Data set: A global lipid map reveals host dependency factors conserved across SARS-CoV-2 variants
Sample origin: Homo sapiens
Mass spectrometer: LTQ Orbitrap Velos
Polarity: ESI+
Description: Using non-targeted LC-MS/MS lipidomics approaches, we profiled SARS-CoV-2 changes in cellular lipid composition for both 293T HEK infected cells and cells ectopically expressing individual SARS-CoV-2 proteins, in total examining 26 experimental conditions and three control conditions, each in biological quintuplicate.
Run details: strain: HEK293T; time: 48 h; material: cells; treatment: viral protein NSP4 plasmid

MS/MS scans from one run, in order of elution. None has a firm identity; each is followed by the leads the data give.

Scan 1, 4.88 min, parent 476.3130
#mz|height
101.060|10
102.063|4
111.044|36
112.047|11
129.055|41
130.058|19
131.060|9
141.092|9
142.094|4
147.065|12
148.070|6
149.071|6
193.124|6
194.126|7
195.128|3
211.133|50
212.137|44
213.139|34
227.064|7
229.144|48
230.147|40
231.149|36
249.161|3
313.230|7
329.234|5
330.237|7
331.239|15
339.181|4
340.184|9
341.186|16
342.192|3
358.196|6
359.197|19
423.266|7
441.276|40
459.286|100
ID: Precursor loses NH3 to 459.286, H2O + NH3 to 441.276. Formula candidates: C26H42N3O5+, score 0.84; C22H48NNaO6P+, score 0.15. Assuming C26H42N3O5+: peaks explained: 459.286 C26H39N2O5+, 441.276 C26H37N2O4+, 423.266 C26H35N2O3+, 359.197 C20H27N2O4+, 331.239 C20H31N2O2+, 329.234 C18H33O5+, 231.149 C14H19N2O+, 229.144 C12H21O4+, 213.139 C14H17N2+, 211.133 C12H19O3+, 193.124 C12H17O2+, 149.071 C8H9N2O+, 147.065 C6H11O4+, 141.092 C8H13O2+, 129.055 C6H9O3+, 111.044 C6H7O2+, 101.060 C5H9O2+. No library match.

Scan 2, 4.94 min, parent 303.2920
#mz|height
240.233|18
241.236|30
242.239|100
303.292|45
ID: Tentative composition C17H37N2O2+. What was isolated is the M+2 isotope of that ion.

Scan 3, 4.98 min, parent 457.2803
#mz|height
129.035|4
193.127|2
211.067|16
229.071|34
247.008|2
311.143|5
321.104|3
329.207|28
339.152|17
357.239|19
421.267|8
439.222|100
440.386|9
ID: Tentative composition C24H41O8+. This scan alone may not settle the call. Some main peaks are unassigned, so the spectrum may be mixed.

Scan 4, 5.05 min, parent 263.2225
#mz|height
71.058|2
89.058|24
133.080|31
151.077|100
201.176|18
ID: The ion is C14H31O4+. This scan alone may not settle the call. Some main peaks are unassigned, so the spectrum may be mixed.

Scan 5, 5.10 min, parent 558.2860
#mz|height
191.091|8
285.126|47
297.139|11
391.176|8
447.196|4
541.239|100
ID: The ion is C34H40NO6+. This scan alone may not settle the call. Some main peaks are unassigned, so the spectrum may be mixed.

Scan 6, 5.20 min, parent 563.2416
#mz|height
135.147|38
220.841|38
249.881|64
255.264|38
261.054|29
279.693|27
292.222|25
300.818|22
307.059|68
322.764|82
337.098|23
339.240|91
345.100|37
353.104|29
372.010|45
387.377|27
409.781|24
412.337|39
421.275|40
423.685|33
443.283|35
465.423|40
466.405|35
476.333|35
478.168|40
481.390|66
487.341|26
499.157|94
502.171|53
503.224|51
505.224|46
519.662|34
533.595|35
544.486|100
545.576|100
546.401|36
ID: The ion is C34H36NaO6+. Another ion of the same compound would help confirm this. Some main peaks are unassigned, so the spectrum may be mixed.

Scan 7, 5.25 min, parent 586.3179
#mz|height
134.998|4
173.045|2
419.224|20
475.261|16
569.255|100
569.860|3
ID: The ion is C36H44NO6+. This scan alone may not settle the call. Some main peaks are unassigned, so the spectrum may be mixed.

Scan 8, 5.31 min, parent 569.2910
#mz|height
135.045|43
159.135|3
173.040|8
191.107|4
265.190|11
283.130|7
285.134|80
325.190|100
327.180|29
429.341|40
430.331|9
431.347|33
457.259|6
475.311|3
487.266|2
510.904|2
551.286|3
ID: Tentative composition C36H41O6+. This scan alone may not settle the call. Some main peaks are unassigned, so the spectrum may be mixed.

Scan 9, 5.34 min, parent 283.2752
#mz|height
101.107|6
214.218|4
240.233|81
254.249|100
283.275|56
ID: Likely formula C17H34N2O ([M+H]+, ion C17H35N2O+).
Candidates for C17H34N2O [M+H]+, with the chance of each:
- 1-(1,4-diazepan-1-yl)dodecan-1-one, CCCCCCCCCCCC(=O)N1CCCNCC1, p=10%
- N-methyl-N-pyrrolidin-3-yldodecanamide, CCCCCCCCCCCC(=O)N(C)C1CCNC1, p=4%
- other, p=86%
Peaks:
- 283.275 C17H35N2O+ (precursor)
- 254.249 C16H32NO+ loss of CH3N
- 240.233 C15H30NO+ loss of C2H5N
- 214.218 C13H28NO+ loss of C4H7N
- 101.107 C5H13N2+ loss of C12H22O

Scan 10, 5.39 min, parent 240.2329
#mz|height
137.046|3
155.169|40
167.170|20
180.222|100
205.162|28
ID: Tentative composition C15H30NO+. This scan alone may not settle the call. Some main peaks are unassigned, so the spectrum may be mixed.

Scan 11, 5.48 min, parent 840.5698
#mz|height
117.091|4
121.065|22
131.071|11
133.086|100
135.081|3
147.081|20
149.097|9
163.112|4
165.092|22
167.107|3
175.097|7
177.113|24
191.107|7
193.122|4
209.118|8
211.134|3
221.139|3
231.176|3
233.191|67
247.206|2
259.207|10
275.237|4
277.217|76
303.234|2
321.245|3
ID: Likely formula C42H78O15 ([M+NH4]+, ion C42H82NO15+).
Candidates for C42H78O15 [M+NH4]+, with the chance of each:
- Triton X-100.14, CC(C)(C)CC(C)(C)c1ccc(OCCOCCOCCOCCOCCOCCOCCOCCOCCOCCOCCOCCOCCOCCO)cc1, p=45%
- CCCCCCCCc1ccc(OCCOCCOCCOCCOCCOCCOCCOCCOCCOCCOCCOCCOCCOCCO)cc1, p=15%
- other, p=40%
Peaks:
- 277.217 C18H29O2+
- 259.207 C18H27O+
- 233.191 C16H25O+
- 209.118 C12H17O3+
- 193.122 C12H17O2+
- 191.107 C12H15O2+
- 177.113 C8H17O4+
- 175.097 C8H15O4+
- 165.092 C10H13O2+
- 163.112 C11H15O+
- 149.097 C10H13O+
- 147.081 C10H11O+
- 133.086 C6H13O3+
- 131.071 C6H11O3+
- 121.065 C8H9O+

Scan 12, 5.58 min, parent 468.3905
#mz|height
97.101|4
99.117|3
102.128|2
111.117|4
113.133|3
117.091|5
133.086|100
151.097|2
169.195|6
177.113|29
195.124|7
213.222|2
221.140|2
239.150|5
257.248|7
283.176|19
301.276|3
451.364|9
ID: [M+NH4]+ of C24H50O7; a weak lead is Hexaethylene glycol monododecyl ether, CCCCCCCCCCCCOCCOCCOCCOCCOCCOCCO or something close to it. Class: Organooxygen compounds.
Candidates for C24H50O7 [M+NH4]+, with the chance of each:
- Hexaethylene glycol monododecyl ether, CCCCCCCCCCCCOCCOCCOCCOCCOCCOCCO, p=34%
- other, p=66%
Peaks:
- 451.364 C24H51O7+ loss of NH3
- 283.176 C12H27O7+ loss of C12H27N
- 257.248 C16H33O2+
- 239.150 C10H23O6+
- 195.124 C8H19O5+
- 169.195 C12H25+
- 117.091 C6H13O2+
- 111.117 C8H15+
- 97.101 C7H13+

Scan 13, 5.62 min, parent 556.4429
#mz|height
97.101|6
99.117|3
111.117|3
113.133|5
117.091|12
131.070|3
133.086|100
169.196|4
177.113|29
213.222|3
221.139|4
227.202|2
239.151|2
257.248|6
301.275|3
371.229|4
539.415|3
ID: [M+NH4]+ of C28H58O9; a weak lead is Octaethylene glycol monododecyl ether, CCCCCCCCCCCCOCCOCCOCCOCCOCCOCCOCCOCCO or something close to it. Class: Organooxygen compounds.
Candidates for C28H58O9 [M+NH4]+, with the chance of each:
- Octaethylene glycol monododecyl ether, CCCCCCCCCCCCOCCOCCOCCOCCOCCOCCOCCOCCO, p=70%
- other, p=30%
Peaks:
- 371.229 C16H35O9+ loss of C12H27N
- 257.248 C16H33O2+
- 221.139 C10H21O5+
- 177.113 C8H17O4+
- 133.086 C6H13O3+
- 117.091 C6H13O2+
- 113.133 C8H17+
- 97.101 C7H13+

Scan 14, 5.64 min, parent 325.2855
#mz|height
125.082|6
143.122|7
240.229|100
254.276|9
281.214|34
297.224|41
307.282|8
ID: Tentative composition C19H37N2O2+. Some main peaks are unassigned, so the spectrum may be mixed.

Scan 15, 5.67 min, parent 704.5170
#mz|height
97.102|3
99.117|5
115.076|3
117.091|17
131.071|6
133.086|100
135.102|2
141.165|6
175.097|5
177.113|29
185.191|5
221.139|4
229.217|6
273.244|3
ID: [M+NH4]+ of C34H70O13; a weak lead is CCCCCCCCCCOCCOCCOCCOCCOCCOCCOCCOCCOCCOCCOCCOCCO or something close to it. Class: Organooxygen compounds.
Candidates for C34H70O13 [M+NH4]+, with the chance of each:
- CCCCCCCCCCOCCOCCOCCOCCOCCOCCOCCOCCOCCOCCOCCOCCO, p=55%
- other, p=45%
Peaks:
- 229.217 C14H29O2+
- 221.139 C10H21O5+
- 185.191 C12H25O+
- 177.113 C8H17O4+
- 175.097 C8H15O4+
- 141.165 C10H21+
- 133.086 C6H13O3+
- 131.071 C6H11O3+
- 117.091 C6H13O2+
- 99.117 C7H15+

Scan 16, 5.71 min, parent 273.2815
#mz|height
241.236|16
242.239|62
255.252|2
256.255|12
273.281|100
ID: Precursor loses NH3 to 256.255, CH5N to 242.239. Formula: undetermined. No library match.
